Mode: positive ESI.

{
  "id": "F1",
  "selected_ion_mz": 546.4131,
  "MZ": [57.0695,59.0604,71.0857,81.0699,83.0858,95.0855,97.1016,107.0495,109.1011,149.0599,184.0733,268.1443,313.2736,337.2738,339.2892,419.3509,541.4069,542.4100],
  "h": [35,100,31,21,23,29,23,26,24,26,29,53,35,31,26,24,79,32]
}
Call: By mass alone: 109.1011 C8H13+, 107.0495 C7H7O+, 97.1016 C7H13+, 95.0855 C7H11+, 83.0858 C6H11+, 81.0699 C6H9+, 71.0857 C5H11+, 59.0604 C2H7N2+, 57.0695 C4H9+. Observed at 15.8 min.

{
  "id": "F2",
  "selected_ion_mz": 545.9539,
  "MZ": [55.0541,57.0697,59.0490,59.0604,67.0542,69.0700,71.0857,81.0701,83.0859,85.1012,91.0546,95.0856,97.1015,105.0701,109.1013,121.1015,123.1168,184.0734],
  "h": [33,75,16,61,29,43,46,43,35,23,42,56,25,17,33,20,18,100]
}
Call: By mass alone: 123.1168 C9H15+, 121.1015 C9H13+, 109.1013 C8H13+, 105.0701 C8H9+, 97.1015 C7H13+, 95.0856 C7H11+, 91.0546 C7H7+, 85.1012 C6H13+, 83.0859 C6H11+, 81.0701 C6H9+, 71.0857 C5H11+, 69.0700 C5H9+, 67.0542 C5H7+, 59.0604 C2H7N2+, 59.0490 C3H7O+, 57.0697 C4H9+, 55.0541 C4H7+. Often a marker: 91.0546 (benzyl or tropylium); isomers are possible. Observed at 15.8 min.

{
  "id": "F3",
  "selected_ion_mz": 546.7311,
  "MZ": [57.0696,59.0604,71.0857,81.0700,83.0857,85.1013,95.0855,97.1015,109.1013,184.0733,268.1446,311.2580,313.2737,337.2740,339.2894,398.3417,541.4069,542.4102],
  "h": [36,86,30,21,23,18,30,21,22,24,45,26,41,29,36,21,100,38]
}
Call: By mass alone: 109.1013 C8H13+, 97.1015 C7H13+, 95.0855 C7H11+, 85.1013 C6H13+, 83.0857 C6H11+, 81.0700 C6H9+, 71.0857 C5H11+, 59.0604 C2H7N2+, 57.0696 C4H9+. Observed at 15.8 min.

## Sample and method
Source given for the study: Water
Preparation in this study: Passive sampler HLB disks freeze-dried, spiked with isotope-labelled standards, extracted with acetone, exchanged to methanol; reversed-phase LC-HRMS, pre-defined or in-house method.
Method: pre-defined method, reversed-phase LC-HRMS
Material: river water passive sampler extract
